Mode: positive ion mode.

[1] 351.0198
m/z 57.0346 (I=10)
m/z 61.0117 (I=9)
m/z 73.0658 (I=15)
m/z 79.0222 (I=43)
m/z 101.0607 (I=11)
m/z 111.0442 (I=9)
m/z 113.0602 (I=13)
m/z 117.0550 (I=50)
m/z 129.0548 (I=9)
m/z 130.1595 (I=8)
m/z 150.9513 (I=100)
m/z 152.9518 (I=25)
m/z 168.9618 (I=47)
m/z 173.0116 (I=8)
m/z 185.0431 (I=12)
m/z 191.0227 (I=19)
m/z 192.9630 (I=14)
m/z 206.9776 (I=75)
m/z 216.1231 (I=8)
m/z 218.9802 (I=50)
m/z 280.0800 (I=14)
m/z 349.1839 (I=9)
By mass alone: 130.1595 C8H20N+, 117.0550 C5H9O3+, 113.0602 C6H9O2+, 101.0607 C5H9O2+, 73.0658 C4H9O+. It comes off at 2.3 min.

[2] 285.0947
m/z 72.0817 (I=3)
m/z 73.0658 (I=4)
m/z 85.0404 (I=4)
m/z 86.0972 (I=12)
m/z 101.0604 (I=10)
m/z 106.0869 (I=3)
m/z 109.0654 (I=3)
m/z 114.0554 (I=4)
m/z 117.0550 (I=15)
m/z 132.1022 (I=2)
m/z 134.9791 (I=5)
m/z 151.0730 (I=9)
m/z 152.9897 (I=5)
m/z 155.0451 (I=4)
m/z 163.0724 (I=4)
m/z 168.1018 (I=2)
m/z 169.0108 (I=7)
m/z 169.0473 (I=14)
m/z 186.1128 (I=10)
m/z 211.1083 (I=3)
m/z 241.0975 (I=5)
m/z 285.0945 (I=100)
By mass alone: 155.0451 C6H7N2O3+, 132.1022 C6H14NO2+, 117.0550 C5H9O3+, 114.0554 C5H8NO2+, 109.0654 C7H9O+, 106.0869 C4H12NO2+, 101.0604 C5H9O2+, 85.0404 C3H5N2O+, 73.0658 C4H9O+, 72.0817 C4H10N+. Tentative formulas, best first: C9H13N6O5+ (73% of fragment height). It comes off at 2.3 min.

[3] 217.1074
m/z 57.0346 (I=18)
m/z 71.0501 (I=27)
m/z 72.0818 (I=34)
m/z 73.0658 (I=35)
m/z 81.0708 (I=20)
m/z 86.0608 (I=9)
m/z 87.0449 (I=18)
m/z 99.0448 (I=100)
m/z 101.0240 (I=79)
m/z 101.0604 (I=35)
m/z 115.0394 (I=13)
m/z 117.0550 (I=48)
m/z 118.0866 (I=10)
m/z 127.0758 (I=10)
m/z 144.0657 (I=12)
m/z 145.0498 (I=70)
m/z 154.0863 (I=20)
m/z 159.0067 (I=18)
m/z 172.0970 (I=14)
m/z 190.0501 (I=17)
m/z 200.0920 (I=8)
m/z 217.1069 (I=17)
Tentative composition C10H17O5+. This spectrum alone may not be enough to confirm it. Estimated probability 0.56. It comes off at 2.4 min.
Assigned peaks: 57.0346: C3H5O+; 71.0501: C4H7O+; 73.0658: C4H9O+; 81.0708: C6H9+; 87.0449: C4H7O2+; 99.0448: C5H7O2+; 101.0240: C4H5O3+; 101.0604: C5H9O2+; 115.0394: C5H7O3+; 117.0550: C5H9O3+; 127.0758: C7H11O2+ (loss of C3H6O3); 145.0498: C6H9O4+ (loss of C4H8O); 217.1069: C10H17O5+ precursor

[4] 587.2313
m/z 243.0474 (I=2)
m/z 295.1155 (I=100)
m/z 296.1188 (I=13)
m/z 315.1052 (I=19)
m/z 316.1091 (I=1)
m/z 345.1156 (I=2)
Tentative formulas, best first: C25H40NaO14+ (100% of fragment height). It comes off at 2.4 min.

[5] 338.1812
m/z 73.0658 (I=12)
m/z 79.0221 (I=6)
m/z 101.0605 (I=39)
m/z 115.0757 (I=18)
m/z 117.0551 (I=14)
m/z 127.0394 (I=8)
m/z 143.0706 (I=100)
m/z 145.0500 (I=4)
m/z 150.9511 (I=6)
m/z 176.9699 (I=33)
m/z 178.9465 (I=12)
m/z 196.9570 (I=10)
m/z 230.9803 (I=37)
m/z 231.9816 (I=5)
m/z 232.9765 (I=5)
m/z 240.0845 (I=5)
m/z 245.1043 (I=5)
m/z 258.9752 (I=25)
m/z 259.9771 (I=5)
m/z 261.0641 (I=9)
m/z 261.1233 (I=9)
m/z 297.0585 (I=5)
By mass alone: 143.0706 C7H11O3+, 127.0394 C6H7O3+, 117.0551 C5H9O3+, 115.0757 C6H11O2+, 101.0605 C5H9O2+. It comes off at 2.4 min.

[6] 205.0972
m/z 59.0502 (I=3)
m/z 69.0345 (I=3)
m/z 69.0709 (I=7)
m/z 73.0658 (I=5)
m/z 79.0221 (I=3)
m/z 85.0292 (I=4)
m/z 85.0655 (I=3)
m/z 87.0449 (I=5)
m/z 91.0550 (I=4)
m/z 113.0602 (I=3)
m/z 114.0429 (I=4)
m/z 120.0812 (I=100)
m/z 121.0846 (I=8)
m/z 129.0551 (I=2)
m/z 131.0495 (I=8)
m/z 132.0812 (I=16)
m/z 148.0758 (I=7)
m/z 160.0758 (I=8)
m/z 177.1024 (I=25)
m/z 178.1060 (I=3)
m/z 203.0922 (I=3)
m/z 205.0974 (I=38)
Tentatively O=C1CNC(=O)C(Cc2ccccc2)N1 or a related isomer (C11H12N2O2, [M+H]+). Likely class: Carboxylic acids and derivatives. Estimated probability 0.54. It comes off at 2.4 min.
Assigned peaks: 69.0709: C5H9+; 73.0658: C4H9O+; 87.0449: C4H7O2+; 120.0812: C8H10N+ (loss of C3H3NO2); 131.0495: C9H7O+ (loss of C2H6N2O); 132.0812: C9H10N+ (loss of C2H3NO2); 148.0758: C9H10NO+ (loss of C2H3NO); 160.0758: C10H10NO+ (loss of CH3NO); 177.1024: C10H13N2O+ (loss of CO)
Chance of each structure for C11H12N2O2 [M+H]+: O=C1CNC(=O)C(Cc2ccccc2)N1: 0.54; not listed: 0.46

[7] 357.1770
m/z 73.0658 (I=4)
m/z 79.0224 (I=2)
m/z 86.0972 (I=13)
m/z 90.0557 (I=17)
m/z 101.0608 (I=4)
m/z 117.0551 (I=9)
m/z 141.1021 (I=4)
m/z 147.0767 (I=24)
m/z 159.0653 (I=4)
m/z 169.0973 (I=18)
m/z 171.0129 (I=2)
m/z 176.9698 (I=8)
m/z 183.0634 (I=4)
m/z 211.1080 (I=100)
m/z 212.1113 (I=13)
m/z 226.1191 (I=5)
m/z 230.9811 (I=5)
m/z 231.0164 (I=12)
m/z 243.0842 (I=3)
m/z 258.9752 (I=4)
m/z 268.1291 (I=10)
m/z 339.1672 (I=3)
By mass alone: 147.0767 C5H11N2O3+, 117.0551 C5H9O3+, 90.0557 C3H8NO2+, 86.0972 C5H12N+. Tentative formulas, best first: C15H25N4O6+ (77% of fragment height). It comes off at 2.3 min.

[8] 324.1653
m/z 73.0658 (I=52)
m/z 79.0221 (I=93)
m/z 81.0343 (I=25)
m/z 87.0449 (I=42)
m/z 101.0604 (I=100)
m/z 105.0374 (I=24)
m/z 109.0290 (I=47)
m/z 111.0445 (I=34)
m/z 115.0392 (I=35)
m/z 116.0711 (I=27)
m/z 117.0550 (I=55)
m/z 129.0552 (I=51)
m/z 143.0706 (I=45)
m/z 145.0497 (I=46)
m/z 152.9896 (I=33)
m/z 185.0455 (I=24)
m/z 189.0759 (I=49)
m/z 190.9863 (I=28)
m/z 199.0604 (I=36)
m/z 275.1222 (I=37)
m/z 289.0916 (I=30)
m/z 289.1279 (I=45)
Tentative composition C13H26NO8+. A better scan would help confirm this. Estimated probability 0.88. It comes off at 2.3 min.
Assigned peaks: 73.0658: C4H9O+; 81.0343: C5H5O+; 87.0449: C4H7O2+; 101.0604: C5H9O2+; 109.0290: C6H5O2+; 111.0445: C6H7O2+; 115.0392: C5H7O3+; 117.0550: C5H9O3+; 129.0552: C6H9O3+; 143.0706: C7H11O3+; 145.0497: C6H9O4+; 189.0759: C8H13O5+

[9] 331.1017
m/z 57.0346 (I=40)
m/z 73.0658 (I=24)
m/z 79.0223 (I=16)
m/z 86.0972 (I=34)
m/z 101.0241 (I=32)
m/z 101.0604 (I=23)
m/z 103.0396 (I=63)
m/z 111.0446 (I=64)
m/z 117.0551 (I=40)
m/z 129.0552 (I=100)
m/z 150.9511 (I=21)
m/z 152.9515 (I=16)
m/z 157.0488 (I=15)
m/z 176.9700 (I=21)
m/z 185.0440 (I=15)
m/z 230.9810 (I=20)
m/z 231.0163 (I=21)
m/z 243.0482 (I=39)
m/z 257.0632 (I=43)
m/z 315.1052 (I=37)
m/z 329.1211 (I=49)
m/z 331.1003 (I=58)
Mass differences fit C6H10O4 to 185.0440. By mass alone: 129.0552 C6H9O3+, 117.0551 C5H9O3+, 111.0446 C6H7O2+, 103.0396 C4H7O3+, 101.0604 C5H9O2+, 101.0241 C4H5O3+, 86.0972 C5H12N+, 73.0658 C4H9O+. Commonly read as 86.0972 (leucine or isoleucine immonium), though other structures fit. Tentative formulas, best first: C8H20N4O8P+ (53% of fragment height). It comes off at 2.4 min.

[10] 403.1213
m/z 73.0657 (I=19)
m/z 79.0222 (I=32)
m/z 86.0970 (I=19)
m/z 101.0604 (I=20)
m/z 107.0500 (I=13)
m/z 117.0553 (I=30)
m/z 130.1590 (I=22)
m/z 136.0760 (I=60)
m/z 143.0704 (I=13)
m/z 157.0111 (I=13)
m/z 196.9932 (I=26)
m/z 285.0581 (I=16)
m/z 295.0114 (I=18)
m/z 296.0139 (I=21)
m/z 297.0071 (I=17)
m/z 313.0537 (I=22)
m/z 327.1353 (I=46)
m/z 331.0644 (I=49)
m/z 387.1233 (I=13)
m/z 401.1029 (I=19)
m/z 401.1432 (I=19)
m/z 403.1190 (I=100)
By mass alone: 136.0760 C8H10NO+, 130.1590 C8H20N+, 117.0553 C5H9O3+, 107.0500 C7H7O+, 101.0604 C5H9O2+, 86.0970 C5H12N+, 73.0657 C4H9O+. Commonly read as 136.0760 (tyrosine immonium), 86.0970 (leucine or isoleucine immonium), though other structures fit. It comes off at 2.3 min.

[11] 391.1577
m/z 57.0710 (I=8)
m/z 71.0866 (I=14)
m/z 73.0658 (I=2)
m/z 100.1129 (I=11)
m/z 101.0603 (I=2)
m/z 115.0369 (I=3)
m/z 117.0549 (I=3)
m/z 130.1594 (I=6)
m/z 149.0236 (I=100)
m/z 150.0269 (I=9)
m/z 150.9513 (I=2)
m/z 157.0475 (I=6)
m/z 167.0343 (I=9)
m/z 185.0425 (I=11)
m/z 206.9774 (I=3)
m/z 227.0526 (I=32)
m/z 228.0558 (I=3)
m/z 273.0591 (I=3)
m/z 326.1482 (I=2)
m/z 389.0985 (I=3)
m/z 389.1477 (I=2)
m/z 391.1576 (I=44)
By mass alone: 130.1594 C8H20N+, 100.1129 C6H14N+, 71.0866 C5H11+. It comes off at 2.3 min.

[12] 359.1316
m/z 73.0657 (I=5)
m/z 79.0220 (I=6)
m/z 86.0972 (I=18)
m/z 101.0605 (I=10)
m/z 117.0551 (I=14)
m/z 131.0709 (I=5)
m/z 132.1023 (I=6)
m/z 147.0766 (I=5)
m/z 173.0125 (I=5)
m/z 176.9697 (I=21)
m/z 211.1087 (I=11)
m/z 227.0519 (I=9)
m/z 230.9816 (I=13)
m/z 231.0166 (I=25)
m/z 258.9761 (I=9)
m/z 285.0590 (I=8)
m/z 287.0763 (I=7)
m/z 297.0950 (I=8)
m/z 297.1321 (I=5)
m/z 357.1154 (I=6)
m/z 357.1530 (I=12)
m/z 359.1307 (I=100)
By mass alone: 147.0766 C5H11N2O3+, 132.1023 C6H14NO2+, 131.0709 C6H11O3+, 117.0551 C5H9O3+, 101.0605 C5H9O2+, 86.0972 C5H12N+, 73.0657 C4H9O+. Commonly read as 86.0972 (leucine or isoleucine immonium), though other structures fit. It comes off at 2.4 min.

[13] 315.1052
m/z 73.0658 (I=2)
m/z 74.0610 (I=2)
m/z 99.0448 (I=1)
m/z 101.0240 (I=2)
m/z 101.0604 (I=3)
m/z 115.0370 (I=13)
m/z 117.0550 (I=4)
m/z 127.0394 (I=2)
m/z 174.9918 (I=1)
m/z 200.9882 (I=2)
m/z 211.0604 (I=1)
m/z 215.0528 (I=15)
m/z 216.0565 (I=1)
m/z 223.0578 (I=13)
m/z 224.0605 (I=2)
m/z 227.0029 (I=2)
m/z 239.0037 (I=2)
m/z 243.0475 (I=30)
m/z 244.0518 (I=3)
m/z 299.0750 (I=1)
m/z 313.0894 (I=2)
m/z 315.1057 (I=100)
By mass alone: 127.0394 C6H7O3+, 117.0550 C5H9O3+, 101.0604 C5H9O2+, 101.0240 C4H5O3+, 74.0610 C3H8NO+, 73.0658 C4H9O+. Tentative formulas, best first: C12H20NaO8+ (72% of fragment height). It comes off at 2.4 min.

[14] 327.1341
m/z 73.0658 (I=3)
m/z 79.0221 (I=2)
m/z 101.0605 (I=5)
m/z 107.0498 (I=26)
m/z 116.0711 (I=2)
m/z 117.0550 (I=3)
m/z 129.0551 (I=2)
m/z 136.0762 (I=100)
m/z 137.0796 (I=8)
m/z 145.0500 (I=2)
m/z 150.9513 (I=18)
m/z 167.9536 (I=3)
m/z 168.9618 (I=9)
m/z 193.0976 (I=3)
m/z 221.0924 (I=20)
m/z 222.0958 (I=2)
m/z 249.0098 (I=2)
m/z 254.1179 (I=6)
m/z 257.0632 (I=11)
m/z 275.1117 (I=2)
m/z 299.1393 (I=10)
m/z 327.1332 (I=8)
Tentative formulas, best first: C18H19N2O4+ (65% of fragment height). If right, neutral C18H18N2O4, [M+H]+. Assuming C18H19N2O4+: fragments: 299.1393 C17H19N2O3+, 254.1179 C16H16NO2+, 221.0924 C11H13N2O3+, 136.0762 C8H10NO+, 107.0498 C7H7O+, 101.0605 C5H9O2+. It comes off at 2.3 min.

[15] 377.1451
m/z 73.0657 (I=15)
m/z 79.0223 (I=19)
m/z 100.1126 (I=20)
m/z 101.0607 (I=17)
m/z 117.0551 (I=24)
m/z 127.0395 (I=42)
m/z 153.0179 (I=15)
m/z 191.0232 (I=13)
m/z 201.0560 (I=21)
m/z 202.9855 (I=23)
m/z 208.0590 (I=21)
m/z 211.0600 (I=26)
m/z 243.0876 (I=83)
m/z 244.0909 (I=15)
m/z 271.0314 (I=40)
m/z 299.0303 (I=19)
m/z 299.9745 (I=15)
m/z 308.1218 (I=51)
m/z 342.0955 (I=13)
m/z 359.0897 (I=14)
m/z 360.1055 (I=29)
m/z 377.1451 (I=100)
[M+H]+ of C17H20N4O6; best candidate, uncertain: Riboflavin, Cc1cc2nc3c(=O)[nH]c(=O)nc-3n(CC(O)C(O)C(O)CO)c2cc1C. Likely class: Pteridines and derivatives. Estimated probability 0.61. It comes off at 2.3 min.
Assigned peaks: 73.0657: C4H9O+; 100.1126: C6H14N+; 101.0607: C5H9O2+; 117.0551: C5H9O3+; 127.0395: C6H7O3+; 153.0179: C7H5O4+; 201.0560: C12H9O3+; 208.0590: C8H8N4O3+•; 211.0600: C10H11O5+; 377.1451: C17H21N4O6+ precursor
Chance of each structure for C17H20N4O6 [M+H]+: Riboflavin, Cc1cc2nc3c(=O)[nH]c(=O)nc-3n(CC(O)C(O)C(O)CO)c2cc1C: 0.61; Cc1ccc2c(nc3c(=O)[nH]c(=O)nc-3n2CC(O)C(O)C(O)CO)c1C: 0.12; not listed: 0.27

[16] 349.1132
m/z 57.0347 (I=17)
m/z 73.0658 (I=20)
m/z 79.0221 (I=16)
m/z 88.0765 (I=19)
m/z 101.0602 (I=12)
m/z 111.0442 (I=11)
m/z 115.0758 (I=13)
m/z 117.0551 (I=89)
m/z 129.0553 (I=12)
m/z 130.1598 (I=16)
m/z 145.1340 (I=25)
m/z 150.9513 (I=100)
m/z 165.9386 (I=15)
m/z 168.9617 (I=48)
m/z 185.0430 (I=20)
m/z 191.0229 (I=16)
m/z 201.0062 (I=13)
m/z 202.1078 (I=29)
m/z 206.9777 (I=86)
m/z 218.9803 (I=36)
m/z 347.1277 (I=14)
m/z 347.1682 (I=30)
Tentative composition C14H21O10+. This ion alone may not settle the call. It comes off at 2.3 min.

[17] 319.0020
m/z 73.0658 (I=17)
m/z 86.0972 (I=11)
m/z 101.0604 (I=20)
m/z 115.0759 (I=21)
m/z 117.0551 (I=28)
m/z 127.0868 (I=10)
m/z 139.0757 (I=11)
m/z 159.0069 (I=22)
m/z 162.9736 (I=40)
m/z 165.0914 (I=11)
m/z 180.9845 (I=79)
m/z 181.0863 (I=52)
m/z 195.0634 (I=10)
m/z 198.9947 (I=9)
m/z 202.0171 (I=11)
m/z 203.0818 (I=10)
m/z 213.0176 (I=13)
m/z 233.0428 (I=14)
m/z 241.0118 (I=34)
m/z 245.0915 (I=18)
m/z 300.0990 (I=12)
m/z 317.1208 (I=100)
By mass alone: 117.0551 C5H9O3+, 115.0759 C6H11O2+, 101.0604 C5H9O2+, 86.0972 C5H12N+, 73.0658 C4H9O+. It comes off at 2.4 min.

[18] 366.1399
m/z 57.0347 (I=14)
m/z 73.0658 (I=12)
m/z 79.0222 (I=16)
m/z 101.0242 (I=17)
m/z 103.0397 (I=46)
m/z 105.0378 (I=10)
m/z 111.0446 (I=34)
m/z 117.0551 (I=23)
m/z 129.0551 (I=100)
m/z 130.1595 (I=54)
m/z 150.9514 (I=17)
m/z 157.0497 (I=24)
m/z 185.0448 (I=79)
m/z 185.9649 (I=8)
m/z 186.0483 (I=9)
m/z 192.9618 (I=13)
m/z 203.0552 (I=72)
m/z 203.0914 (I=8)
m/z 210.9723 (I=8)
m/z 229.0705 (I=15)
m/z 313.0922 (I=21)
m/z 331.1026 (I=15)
Tentative composition C14H24NO10+. This ion alone may not settle the call. Estimated probability 0.60. It comes off at 2.4 min.
Assigned peaks: 57.0347: C3H5O+; 73.0658: C4H9O+; 101.0242: C4H5O3+; 103.0397: C4H7O3+; 111.0446: C6H7O2+; 117.0551: C5H9O3+; 129.0551: C6H9O3+; 130.1595: C8H20N+; 157.0497: C7H9O4+; 185.0448: C8H9O5+; 192.9618: C4HO9+; 203.0552: C8H11O6+; 203.0914: C9H15O5+; 210.9723: C4H3O10+; 229.0705: C10H13O6+; 313.0922: C14H17O8+ (loss of 2 H2O + NH3); 331.1026: C14H19O9+ (loss of H2O + NH3)

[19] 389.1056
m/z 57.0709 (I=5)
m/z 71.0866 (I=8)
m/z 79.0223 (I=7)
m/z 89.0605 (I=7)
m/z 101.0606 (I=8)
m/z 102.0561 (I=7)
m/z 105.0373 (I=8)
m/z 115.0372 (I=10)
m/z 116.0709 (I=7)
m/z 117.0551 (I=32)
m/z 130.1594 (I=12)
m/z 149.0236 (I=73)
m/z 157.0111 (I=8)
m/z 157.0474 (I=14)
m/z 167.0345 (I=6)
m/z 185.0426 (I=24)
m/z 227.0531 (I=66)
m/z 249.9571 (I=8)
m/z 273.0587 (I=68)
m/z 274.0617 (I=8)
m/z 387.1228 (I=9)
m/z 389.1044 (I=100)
Mass differences fit C6H10O5 to 227.0531. By mass alone: 130.1594 C8H20N+, 117.0551 C5H9O3+, 116.0709 C5H10NO2+, 102.0561 C4H8NO2+, 101.0606 C5H9O2+, 89.0605 C4H9O2+. It comes off at 2.3 min.

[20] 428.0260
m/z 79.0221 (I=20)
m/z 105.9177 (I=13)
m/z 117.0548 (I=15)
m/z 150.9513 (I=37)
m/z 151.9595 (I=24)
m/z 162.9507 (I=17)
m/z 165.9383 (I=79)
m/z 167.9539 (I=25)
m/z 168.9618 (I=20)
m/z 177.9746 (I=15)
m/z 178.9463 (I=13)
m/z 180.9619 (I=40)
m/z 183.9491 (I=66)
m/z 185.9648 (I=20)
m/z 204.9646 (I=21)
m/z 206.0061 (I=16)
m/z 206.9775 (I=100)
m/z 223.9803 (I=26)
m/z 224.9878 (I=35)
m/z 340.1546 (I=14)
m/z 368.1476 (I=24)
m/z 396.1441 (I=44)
Likely inorganic or metal-containing ion. Estimated probability 0.80. It comes off at 2.3 min.

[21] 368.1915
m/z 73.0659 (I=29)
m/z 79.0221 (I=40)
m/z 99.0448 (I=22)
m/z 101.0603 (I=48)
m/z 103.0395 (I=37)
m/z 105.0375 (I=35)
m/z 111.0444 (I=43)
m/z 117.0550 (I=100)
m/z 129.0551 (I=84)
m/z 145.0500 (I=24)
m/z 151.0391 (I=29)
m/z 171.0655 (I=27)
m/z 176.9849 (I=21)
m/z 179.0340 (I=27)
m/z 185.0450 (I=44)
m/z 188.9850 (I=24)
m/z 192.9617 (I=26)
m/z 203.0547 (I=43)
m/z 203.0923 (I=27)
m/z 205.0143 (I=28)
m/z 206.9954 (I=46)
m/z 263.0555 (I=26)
Tentative composition C15H30NO9+. Estimated probability 0.63. It comes off at 2.3 min.
Assigned peaks: 73.0659: C4H9O+; 99.0448: C5H7O2+; 101.0603: C5H9O2+; 103.0395: C4H7O3+; 111.0444: C6H7O2+; 117.0550: C5H9O3+; 129.0551: C6H9O3+; 145.0500: C6H9O4+; 151.0391: C8H7O3+; 171.0655: C8H11O4+; 179.0340: C9H7O4+; 185.0450: C8H9O5+; 203.0923: C9H15O5+
Chance of each structure for C15H26O9 [M+NH4]+: (5,6-diacetyloxy-2,3,4-trimethoxyhexyl) acetate, COC(COC(C)=O)C(OC)C(OC)C(COC(C)=O)OC(C)=O: 0.11; COC(COC(C)=O)C1OC(OC)C(OC)C(OC(C)=O)C1OC: 0.07; COC1OC(C(COC(C)=O)OC(C)=O)C(OC)C(OC)C1OC: 0.07; COC(COC(C)=O)C1OC(OC)C(OC)C(OC)C1OC(C)=O: 0.05; not listed: 0.70

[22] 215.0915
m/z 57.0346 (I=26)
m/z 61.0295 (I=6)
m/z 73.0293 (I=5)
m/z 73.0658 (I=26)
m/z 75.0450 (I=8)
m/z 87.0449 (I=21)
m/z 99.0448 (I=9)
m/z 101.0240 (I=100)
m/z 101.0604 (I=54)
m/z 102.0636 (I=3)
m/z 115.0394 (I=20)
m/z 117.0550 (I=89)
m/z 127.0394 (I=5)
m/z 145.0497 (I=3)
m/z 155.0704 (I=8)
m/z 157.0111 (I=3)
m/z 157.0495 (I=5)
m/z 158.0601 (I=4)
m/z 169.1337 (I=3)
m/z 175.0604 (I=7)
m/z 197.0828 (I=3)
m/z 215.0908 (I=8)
Tentative composition C10H15O5+. A better scan would help confirm this. Estimated probability 0.86. It comes off at 2.3 min.
Assigned peaks: 57.0346: C3H5O+; 61.0295: C2H5O2+; 73.0293: C3H5O2+; 73.0658: C4H9O+; 75.0450: C3H7O2+; 87.0449: C4H7O2+; 99.0448: C5H7O2+; 101.0240: C4H5O3+; 101.0604: C5H9O2+; 115.0394: C5H7O3+; 117.0550: C5H9O3+ (loss of C5H6O2); 127.0394: C6H7O3+ (loss of C4H8O2); 155.0704: C8H11O3+ (loss of C2H4O2); 157.0495: C7H9O4+ (loss of C3H6O); 175.0604: C7H11O5+ (loss of C3H4); 215.0908: C10H15O5+ precursor

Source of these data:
Organism: Fusarium fujikuroi
MS platform: Q Exactive
Study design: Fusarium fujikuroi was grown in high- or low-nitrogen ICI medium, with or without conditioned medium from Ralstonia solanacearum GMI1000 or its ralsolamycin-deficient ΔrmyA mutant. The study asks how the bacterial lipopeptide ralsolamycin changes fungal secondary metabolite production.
Sample metadata: treatment: conditioned medium of R. solanacearum ΔrmyA mutant (no ralsolamycin); medium: low-nitrogen ICI medium (6 mM NH4NO3); material: culture extract
Study: Fusarium
